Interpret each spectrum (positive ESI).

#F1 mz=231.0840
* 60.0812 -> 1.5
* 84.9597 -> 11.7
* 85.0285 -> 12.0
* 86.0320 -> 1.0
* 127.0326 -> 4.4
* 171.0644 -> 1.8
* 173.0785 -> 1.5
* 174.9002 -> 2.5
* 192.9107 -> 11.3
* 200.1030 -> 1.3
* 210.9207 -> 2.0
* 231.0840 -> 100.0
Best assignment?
Best ion formula, uncertain: C8H16NaO6+. The call may need more than this one scan. Observed at 0.5 min.

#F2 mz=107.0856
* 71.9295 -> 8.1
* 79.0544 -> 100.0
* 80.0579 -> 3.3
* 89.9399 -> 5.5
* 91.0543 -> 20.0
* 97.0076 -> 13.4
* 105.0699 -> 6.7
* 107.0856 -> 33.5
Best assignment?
Best ion formula, uncertain: C8H11+. Observed at 2.5 min.
Peak formulas, by exact mass: 79.0544 C6H7+ (loss of C2H4); 91.0543 C7H7+ (loss of CH4); 107.0856 C8H11+ precursor

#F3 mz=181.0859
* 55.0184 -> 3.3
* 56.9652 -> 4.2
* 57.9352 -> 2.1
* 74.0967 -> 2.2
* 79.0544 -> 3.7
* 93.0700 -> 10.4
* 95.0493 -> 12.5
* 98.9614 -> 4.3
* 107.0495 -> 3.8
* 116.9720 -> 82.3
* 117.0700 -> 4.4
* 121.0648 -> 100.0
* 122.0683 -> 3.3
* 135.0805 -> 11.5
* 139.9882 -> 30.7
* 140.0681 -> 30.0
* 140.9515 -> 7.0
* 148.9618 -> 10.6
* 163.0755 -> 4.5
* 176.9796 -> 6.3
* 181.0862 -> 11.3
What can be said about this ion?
Ion formula C10H13O3+; adduct and structure open. Some main peaks are unassigned, so the spectrum may be mixed. Observed at 3.9 min.

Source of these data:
Organism or sample type: Mus musculus
MS platform: Q Exactive
Preparation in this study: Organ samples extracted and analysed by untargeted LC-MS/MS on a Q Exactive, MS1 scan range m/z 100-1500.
This injection: sex: female
Data set: ABX 3D Mouse Plates 22-28
